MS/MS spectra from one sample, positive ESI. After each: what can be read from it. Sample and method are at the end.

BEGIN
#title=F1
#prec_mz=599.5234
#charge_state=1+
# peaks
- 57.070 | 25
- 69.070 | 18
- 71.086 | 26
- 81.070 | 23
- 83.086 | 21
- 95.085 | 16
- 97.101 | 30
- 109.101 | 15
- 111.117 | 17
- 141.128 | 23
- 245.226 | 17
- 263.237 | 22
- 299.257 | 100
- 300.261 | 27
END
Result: Tentative formulas, best first: C36H71O6+ (score 0.76, explains 91%). If right, neutral C36H70O6, [M+H]+. Assuming C36H71O6+: peaks explained: 299.257 C18H35O3+, 263.237 C18H31O+, 245.226 C18H29+, 141.128 C9H17O+, 111.117 C8H15+, 109.101 C8H13+, 97.101 C7H13+, 95.085 C7H11+, 83.086 C6H11+, 81.070 C6H9+, 71.086 C5H11+, 69.070 C5H9+, 57.070 C4H9+. tR 5.5 min.

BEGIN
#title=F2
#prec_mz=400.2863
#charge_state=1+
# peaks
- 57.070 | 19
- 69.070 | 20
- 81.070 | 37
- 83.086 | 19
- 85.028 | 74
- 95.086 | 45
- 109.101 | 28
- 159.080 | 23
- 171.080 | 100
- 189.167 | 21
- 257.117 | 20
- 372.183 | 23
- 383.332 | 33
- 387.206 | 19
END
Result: Fragments with one fitting formula: 109.101 C8H13+, 95.086 C7H11+, 85.028 C4H5O2+, 83.086 C6H11+, 81.070 C6H9+, 69.070 C5H9+, 57.070 C4H9+. Tentative formulas, best first: C22H42NO3S+ (score 0.30, explains 73%); C25H38NO3+ (score 0.14, explains 73%). tR 5.6 min.

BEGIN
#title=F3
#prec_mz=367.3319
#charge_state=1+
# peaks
- 85.076 | 100 C4H9N2+
- 86.079 | 5
- 308.263 | 4
- 323.269 | 4 C19H35N2O2+ loss of C3H8
- 325.284 | 4 C19H37N2O2+ loss of C3H6
END
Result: Tentatively 12-hydroxy-N-pyrrolidin-1-yloctadec-9-enamide, CCCCCCC(O)CC=CCCCCCCCC(=O)NN1CCCC1 or a related isomer (C22H42N2O2, [M+H]+). Confidence 0.54. tR 5.9 min.
Chance of each structure for C22H42N2O2 [M+H]+: 12-hydroxy-N-pyrrolidin-1-yloctadec-9-enamide, CCCCCCC(O)CC=CCCCCCCCC(=O)NN1CCCC1 (54%); something else (46%)

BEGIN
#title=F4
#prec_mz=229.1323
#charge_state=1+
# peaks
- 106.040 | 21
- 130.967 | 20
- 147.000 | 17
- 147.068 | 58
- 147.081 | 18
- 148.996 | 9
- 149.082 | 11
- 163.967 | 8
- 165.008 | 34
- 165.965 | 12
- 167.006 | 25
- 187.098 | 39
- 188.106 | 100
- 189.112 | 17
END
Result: Tentative formulas, best first: C14H17N2O+ (score 0.20, explains 51%). tR 6.7 min.

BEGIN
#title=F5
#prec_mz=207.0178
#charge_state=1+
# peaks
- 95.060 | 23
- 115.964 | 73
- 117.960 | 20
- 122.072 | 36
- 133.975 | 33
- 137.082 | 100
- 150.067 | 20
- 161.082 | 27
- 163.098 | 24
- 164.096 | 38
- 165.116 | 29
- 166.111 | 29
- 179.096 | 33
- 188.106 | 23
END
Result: Fragments with one fitting formula: 95.060 C5H7N2+. tR 7.5 min.

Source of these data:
Source: Mus musculus
MS platform: Q-Exactive
Preparation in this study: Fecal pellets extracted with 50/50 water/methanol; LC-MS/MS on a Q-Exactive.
Setting: In chamber
Treatment: intermittent hypoxia (IHH)
Genotype: LDLR knockout
Time: collection 3
Dose: 4 weeks
Cage: 10
Material: feces
Medium: high-fat diet
Latitude and longitude as deposited: 32.84 N, 117.26 W
Extract: 50/50 water/methanol
Title: Mouse Fecal Metabolites
Tags: Mouse, Fecal, Feces
Repository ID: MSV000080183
